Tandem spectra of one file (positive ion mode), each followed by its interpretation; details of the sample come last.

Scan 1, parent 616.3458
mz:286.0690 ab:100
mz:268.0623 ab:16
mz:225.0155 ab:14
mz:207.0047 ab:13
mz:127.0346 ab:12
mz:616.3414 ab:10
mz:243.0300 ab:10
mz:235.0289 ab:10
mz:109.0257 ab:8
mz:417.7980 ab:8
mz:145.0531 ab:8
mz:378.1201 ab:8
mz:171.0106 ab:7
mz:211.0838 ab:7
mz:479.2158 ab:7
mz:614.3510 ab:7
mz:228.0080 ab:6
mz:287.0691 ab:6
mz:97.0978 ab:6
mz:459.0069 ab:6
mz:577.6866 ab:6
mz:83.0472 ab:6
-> Ion C27H55NO12P+, likely [M+H]+ of C27H54NO12P; structure open. This scan alone may not settle the call. (p = 0.72). It comes off at 11.5 min.
Annotated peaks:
- 207.0047 C6H8O6P+
- 225.0155 C6H10O7P+
- 286.0690 C15H12NO5+
- 616.3414 precursor

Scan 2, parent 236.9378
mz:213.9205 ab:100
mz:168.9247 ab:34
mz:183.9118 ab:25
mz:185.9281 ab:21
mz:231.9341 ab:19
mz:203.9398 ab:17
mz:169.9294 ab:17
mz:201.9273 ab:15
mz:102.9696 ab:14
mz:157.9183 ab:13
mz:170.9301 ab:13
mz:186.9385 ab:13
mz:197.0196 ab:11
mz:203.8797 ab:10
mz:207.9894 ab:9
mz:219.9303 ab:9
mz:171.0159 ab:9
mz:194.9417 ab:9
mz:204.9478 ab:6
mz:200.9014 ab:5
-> Reads as inorganic or metal-containing ion. (p = 0.80). It comes off at 11.0 min.

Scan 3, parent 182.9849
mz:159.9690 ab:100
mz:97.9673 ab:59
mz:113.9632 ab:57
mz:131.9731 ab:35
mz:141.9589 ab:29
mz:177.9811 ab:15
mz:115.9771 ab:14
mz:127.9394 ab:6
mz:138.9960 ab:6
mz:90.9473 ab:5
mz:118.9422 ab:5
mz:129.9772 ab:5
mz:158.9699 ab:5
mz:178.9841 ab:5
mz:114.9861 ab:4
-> Reads as inorganic or metal-containing ion. (p = 0.80). It comes off at 10.9 min.

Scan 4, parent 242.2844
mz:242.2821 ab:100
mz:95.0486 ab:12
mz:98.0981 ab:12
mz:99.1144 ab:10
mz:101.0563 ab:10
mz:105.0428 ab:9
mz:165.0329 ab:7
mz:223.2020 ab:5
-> Tentative composition C16H36N+. This scan alone may not settle the call. It comes off at 11.6 min.

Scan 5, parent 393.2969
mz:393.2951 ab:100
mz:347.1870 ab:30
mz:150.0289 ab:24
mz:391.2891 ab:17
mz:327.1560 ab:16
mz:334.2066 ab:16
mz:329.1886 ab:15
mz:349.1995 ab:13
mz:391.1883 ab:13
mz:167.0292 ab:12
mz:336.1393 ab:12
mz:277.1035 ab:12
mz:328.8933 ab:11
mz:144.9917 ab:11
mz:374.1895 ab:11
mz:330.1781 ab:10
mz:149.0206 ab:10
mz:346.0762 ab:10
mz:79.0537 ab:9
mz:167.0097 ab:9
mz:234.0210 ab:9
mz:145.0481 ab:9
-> By mass alone: 150.0289 C6H4N3O2+, 79.0537 C6H7+. It comes off at 11.4 min.

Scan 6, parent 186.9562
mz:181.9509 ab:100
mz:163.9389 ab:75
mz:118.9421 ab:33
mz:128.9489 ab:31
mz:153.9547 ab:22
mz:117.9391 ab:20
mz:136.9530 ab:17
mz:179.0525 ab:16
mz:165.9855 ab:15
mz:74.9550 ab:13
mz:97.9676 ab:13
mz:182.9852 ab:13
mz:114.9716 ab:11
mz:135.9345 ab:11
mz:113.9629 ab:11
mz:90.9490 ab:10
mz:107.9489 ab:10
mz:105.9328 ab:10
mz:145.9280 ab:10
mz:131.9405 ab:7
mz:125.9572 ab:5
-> Reads as inorganic or metal-containing ion. (p = 0.80). It comes off at 11.1 min.

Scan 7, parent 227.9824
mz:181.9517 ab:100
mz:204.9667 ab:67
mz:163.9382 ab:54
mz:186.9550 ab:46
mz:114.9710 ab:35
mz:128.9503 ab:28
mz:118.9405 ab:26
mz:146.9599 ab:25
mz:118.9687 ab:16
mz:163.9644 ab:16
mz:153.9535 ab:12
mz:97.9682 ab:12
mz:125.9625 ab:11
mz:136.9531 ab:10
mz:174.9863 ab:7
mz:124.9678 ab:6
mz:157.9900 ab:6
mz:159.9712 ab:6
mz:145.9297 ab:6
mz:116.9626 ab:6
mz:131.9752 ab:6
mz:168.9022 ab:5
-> Reads as inorganic or metal-containing ion. (p = 0.80). It comes off at 11.0 min.

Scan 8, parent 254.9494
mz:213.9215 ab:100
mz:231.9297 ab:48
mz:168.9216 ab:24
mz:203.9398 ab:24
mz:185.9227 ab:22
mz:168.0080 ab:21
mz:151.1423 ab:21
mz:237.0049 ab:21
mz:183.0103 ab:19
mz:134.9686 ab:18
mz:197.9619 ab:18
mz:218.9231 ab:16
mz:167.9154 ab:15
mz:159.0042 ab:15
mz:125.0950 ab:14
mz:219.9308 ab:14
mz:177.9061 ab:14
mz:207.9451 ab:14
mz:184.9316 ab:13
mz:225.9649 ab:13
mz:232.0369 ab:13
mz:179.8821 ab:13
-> Reads as inorganic or metal-containing ion. (p = 0.65). It comes off at 11.0 min.

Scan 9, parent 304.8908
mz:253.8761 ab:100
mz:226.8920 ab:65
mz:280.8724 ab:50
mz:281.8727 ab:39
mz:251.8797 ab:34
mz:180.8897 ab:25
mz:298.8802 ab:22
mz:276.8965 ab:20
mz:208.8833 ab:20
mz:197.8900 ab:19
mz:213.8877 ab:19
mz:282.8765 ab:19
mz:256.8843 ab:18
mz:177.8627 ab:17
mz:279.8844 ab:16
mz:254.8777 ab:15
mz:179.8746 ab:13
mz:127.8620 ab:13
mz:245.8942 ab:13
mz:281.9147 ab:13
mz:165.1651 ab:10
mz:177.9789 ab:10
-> Reads as inorganic or metal-containing ion. (p = 0.80). It comes off at 11.0 min.

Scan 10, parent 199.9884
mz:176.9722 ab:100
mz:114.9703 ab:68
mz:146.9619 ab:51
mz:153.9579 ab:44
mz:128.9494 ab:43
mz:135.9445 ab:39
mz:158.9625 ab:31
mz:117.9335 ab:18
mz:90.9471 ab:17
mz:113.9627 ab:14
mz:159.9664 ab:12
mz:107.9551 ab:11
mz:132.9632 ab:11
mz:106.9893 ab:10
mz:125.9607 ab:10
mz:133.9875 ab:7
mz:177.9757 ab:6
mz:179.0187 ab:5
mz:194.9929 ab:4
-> Reads as inorganic or metal-containing ion. (p = 0.80). It comes off at 11.2 min.

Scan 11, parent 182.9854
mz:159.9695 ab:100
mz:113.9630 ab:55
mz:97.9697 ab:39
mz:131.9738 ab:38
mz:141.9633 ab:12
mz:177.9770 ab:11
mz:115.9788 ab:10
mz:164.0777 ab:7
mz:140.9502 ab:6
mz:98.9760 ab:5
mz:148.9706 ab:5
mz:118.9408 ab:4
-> Reads as inorganic or metal-containing ion. (p = 0.80). It comes off at 11.0 min.

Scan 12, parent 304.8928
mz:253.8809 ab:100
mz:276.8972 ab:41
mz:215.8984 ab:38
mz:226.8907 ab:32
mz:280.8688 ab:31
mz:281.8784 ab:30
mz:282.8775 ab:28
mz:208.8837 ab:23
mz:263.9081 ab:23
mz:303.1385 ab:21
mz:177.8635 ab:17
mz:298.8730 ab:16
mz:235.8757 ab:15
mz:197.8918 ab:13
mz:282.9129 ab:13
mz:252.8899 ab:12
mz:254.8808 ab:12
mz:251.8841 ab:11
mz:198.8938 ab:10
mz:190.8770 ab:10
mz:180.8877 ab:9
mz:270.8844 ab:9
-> Reads as inorganic or metal-containing ion. (p = 0.65). It comes off at 11.0 min.

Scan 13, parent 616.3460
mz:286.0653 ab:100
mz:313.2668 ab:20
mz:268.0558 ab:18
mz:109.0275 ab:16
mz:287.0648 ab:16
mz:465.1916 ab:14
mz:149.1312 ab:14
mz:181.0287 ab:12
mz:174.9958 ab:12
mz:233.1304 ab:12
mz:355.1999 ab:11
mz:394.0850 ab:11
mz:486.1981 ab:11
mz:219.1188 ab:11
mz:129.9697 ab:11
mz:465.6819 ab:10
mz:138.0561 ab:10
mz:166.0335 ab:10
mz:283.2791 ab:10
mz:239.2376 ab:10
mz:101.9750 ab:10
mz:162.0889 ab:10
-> Tentative composition C27H55NO12P+. This scan alone may not settle the call. It comes off at 11.5 min.

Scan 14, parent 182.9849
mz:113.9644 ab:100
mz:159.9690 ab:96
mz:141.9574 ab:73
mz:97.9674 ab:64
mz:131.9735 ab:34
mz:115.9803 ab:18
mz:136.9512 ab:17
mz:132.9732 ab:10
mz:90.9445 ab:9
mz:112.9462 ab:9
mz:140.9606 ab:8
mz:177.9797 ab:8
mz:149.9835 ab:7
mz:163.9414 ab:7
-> Reads as inorganic or metal-containing ion. (p = 0.80). It comes off at 10.9 min.

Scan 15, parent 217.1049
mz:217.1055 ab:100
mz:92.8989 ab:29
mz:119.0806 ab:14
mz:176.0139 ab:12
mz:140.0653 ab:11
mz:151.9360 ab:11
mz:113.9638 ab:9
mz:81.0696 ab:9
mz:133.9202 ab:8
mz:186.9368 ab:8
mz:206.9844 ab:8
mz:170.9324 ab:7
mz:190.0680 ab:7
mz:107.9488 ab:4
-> By mass alone: 81.0696 C6H9+. It comes off at 11.3 min.

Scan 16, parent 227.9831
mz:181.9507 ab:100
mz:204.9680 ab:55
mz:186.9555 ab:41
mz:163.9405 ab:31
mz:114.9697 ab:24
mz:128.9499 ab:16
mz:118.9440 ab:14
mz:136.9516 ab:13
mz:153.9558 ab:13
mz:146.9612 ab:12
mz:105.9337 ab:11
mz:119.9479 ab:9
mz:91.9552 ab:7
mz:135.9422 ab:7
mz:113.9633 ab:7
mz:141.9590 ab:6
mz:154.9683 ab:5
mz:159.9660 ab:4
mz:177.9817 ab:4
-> Reads as inorganic or metal-containing ion. (p = 0.80). It comes off at 11.0 min.

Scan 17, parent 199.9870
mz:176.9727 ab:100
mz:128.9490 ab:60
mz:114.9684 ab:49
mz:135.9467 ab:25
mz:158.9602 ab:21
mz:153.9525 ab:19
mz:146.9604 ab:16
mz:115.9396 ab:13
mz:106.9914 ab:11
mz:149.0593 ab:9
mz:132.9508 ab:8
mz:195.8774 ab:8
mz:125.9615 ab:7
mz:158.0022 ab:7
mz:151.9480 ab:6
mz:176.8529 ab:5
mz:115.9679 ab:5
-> Reads as inorganic or metal-containing ion. (p = 0.80). It comes off at 11.2 min.

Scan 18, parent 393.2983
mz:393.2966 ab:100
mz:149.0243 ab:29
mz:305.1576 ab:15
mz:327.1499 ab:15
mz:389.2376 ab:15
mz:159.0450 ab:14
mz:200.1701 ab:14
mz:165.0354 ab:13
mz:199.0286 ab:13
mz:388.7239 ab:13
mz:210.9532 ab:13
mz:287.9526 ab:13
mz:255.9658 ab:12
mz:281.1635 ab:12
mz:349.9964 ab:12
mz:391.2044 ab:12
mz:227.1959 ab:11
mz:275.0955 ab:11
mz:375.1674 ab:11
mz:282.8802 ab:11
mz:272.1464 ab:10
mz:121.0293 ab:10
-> Tentative composition C24H41O4+. This scan alone may not settle the call. Some main peaks are unassigned, so the spectrum may be mixed. It comes off at 11.4 min.

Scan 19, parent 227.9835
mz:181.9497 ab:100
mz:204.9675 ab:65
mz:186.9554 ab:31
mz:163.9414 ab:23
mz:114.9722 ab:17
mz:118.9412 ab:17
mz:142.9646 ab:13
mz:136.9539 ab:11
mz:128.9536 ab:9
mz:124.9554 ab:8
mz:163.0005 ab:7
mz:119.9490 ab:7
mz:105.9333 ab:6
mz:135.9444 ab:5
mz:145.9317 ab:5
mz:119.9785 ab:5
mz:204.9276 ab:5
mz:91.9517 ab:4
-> Reads as inorganic or metal-containing ion. (p = 0.80). It comes off at 11.0 min.

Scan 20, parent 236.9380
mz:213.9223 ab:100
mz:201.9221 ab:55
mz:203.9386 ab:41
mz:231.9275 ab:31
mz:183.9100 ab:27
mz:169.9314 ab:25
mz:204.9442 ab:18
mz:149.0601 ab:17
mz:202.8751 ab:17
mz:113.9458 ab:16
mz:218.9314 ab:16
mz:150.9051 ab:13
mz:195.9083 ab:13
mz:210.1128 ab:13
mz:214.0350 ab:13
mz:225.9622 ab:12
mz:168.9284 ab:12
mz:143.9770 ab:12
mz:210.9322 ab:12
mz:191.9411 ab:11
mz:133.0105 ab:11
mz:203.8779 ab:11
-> Reads as inorganic or metal-containing ion. (p = 0.80). It comes off at 11.1 min.

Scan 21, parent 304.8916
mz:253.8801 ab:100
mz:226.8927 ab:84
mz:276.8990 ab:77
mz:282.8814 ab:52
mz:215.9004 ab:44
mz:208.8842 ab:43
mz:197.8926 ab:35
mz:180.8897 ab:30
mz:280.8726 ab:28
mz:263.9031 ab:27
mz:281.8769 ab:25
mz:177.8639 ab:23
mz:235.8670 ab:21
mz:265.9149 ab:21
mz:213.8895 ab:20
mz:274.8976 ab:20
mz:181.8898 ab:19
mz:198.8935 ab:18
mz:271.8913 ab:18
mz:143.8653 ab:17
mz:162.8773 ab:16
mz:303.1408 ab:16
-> Reads as inorganic or metal-containing ion. (p = 0.80). It comes off at 11.0 min.

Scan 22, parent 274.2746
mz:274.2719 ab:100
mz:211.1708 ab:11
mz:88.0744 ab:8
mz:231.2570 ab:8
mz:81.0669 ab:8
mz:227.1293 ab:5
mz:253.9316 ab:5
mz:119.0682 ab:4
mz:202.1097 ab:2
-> The ion is C16H36NO2+. This scan alone may not settle the call. It comes off at 11.6 min.

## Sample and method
Sample origin: Homo sapiens
Instrument: maXis
Study design: Stool or swab samples from American Gut Project participants were compared by dietary plant diversity: people eating more than 30 types of plants per week versus fewer than 10. Untargeted LC-MS data were processed with MZmine for feature-based molecular networking.
Method: maXis QTOF LC-MS
Dataset: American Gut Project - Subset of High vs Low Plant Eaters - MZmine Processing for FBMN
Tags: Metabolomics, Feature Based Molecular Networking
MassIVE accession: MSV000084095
